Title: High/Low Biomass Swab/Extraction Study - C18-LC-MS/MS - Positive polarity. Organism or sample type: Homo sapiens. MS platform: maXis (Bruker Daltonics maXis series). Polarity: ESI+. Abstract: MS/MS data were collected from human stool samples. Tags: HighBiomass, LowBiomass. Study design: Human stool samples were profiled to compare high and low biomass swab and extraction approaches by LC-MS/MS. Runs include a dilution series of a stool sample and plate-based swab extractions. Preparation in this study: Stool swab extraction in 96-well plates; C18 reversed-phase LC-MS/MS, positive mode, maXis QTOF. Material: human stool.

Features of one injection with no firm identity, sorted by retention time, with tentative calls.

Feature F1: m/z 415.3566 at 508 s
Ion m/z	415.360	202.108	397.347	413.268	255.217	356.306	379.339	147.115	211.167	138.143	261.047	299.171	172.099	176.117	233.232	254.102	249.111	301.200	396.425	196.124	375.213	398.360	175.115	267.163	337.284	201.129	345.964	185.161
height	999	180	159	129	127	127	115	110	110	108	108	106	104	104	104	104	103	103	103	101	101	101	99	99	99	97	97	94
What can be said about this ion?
Tentative composition C28H47O2+. This scan alone may not settle the call. Much of the strong signal is not assigned to this ion.

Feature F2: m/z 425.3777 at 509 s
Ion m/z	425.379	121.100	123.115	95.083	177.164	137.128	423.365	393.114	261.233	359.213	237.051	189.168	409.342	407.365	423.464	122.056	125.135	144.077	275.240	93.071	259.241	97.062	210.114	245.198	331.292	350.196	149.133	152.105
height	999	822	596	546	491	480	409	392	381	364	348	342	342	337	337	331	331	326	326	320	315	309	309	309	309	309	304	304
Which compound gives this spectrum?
Tentative composition C30H49O+. Much of the strong signal is not assigned to this ion.

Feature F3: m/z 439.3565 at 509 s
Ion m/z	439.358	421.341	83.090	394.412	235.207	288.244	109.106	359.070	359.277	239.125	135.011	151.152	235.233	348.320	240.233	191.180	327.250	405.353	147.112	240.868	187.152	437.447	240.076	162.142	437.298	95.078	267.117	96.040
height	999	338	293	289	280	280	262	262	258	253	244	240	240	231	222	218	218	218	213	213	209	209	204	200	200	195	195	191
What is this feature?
Tentative composition C30H47O2+. This scan alone may not settle the call. Much of the strong signal is not assigned to this ion.

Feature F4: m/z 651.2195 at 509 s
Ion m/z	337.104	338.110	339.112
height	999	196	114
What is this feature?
Likely Diethylene glycol dibenzoate, O=C(OCCOCCOC(=O)c1ccccc1)c1ccccc1 (C18H18O5, [2M+Na]+). Another ion of the same compound would help confirm this.

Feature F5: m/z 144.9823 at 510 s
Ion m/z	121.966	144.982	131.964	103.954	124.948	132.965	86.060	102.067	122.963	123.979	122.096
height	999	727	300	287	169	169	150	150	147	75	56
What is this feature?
Likely iron adduct ion: FeC3H7NO2+.

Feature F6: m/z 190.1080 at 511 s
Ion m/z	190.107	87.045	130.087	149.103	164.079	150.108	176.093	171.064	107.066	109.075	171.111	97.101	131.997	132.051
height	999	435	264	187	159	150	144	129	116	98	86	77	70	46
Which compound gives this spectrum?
Tentative composition C8H16NO4+.
Annotated peaks: 190.107: C8H16NO4+ (precursor); 176.093: C7H14NO4+ loss of CH2; 130.087: C6H12NO2+ loss of C2H4O2; 97.101: C7H13+ loss of CH3NO4; 87.045: C4H7O2+

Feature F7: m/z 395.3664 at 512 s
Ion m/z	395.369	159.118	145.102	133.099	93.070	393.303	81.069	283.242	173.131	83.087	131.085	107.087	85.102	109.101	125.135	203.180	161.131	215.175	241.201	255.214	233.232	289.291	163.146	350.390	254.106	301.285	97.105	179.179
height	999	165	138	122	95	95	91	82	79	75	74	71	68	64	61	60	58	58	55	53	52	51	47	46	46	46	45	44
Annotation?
Tentative composition C29H47+.

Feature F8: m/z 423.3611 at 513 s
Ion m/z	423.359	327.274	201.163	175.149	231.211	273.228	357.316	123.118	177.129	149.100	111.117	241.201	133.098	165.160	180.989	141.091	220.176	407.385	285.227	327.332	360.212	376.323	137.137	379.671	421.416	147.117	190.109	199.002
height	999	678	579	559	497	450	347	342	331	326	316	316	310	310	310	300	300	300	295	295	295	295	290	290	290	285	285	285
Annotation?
Tentative composition C30H47O+. This scan alone may not settle the call. Much of the strong signal is not assigned to this ion.

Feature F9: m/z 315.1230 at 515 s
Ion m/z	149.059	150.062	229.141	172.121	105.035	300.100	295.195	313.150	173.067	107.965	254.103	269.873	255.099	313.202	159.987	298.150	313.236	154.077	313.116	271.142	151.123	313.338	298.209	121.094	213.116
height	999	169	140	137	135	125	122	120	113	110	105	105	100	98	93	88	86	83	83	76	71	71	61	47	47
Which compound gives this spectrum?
Tentative composition C18H19O5+.
Possible structures for C18H18O5 [M+H]+ (probability): Diethylene glycol dibenzoate, O=C(OCCOCCOC(=O)c1ccccc1)c1ccccc1: 0.43; none of these: 0.57
Annotated peaks: 255.099: C16H15O3+ loss of C2H4O2; 149.059: C9H9O2+; 105.035: C7H5O+

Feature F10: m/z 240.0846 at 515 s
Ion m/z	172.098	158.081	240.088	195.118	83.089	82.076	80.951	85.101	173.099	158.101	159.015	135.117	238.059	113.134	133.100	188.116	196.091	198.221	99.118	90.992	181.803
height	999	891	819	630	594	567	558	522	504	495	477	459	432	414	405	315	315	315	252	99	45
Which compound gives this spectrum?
Fragments with one fitting formula: 85.101 C6H13+. No formula scored well. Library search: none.

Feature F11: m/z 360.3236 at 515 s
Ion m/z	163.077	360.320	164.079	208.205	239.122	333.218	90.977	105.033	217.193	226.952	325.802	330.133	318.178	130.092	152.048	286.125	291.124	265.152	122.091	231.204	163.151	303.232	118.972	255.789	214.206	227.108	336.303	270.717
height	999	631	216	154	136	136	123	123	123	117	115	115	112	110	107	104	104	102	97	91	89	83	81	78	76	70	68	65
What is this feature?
Tentative composition C22H43NNaO+. Another ion of the same compound would help confirm this. Much of the strong signal is not assigned to this ion.

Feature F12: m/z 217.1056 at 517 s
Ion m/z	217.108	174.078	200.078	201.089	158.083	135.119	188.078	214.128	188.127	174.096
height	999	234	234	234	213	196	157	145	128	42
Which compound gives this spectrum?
Losses from the precursor: NH3 to 200.078. Tentative formulas, best first: C9H14N4NaO+ 0.19. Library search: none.

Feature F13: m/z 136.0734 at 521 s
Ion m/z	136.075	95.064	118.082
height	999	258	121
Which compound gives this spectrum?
Tentative composition C6H11NNaO+. This scan alone may not settle the call.

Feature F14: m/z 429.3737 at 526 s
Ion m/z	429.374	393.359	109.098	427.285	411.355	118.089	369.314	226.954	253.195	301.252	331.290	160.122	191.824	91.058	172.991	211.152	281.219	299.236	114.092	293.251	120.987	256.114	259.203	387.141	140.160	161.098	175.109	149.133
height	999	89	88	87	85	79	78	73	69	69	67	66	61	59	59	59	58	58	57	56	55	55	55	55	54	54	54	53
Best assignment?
Tentative composition C29H49O2+. This scan alone may not settle the call.

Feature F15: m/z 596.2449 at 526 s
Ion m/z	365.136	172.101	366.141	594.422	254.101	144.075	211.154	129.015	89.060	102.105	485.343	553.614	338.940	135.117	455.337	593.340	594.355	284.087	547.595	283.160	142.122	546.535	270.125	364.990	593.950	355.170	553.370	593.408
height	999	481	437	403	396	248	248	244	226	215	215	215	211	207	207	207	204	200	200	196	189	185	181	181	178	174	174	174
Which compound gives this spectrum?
Fragments with one fitting formula: 135.117 C10H15+, 89.060 C4H9O2+. Often a marker: 89.060 (polyethylene glycol unit); isomers are possible. No formula scored well. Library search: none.

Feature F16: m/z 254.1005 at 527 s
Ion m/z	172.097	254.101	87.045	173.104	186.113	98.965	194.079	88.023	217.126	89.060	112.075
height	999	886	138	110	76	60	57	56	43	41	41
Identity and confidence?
Tentatively 2-[acetyl(2-acetyloxyethyl)amino]ethyl acetate, CC(=O)OCCN(CCOC(C)=O)C(C)=O (C10H17NO5, [M+Na]+).
Possible structures for C10H17NO5 [M+Na]+ (probability): 2-[acetyl(2-acetyloxyethyl)amino]ethyl acetate, CC(=O)OCCN(CCOC(C)=O)C(C)=O: 0.61; none of these: 0.39
Annotated peaks: 254.101: C10H17NNaO5+ (precursor); 194.079: C8H13NNaO3+ loss of C2H4O2; 186.113: C9H16NO3+ loss of CHNaO2; 172.097: C8H14NO3+ loss of C2H3NaO2; 89.060: C4H9O2+; 87.045: C4H7O2+

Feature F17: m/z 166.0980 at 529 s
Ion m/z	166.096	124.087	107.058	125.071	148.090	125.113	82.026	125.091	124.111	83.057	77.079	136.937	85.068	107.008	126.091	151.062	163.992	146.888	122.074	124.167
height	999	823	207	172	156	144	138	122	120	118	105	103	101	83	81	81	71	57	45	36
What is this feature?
Tentative composition C8H12N3O+.

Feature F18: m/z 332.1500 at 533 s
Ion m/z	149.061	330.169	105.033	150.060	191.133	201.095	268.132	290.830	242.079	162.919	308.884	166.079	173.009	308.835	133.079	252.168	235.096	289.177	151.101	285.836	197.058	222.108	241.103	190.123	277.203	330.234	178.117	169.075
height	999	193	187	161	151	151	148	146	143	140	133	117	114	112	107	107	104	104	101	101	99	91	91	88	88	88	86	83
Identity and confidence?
Tentative composition C18H22NO5+.

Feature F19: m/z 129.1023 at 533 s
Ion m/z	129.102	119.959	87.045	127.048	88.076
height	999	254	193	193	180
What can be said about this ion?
Tentative composition C6H13N2O+.
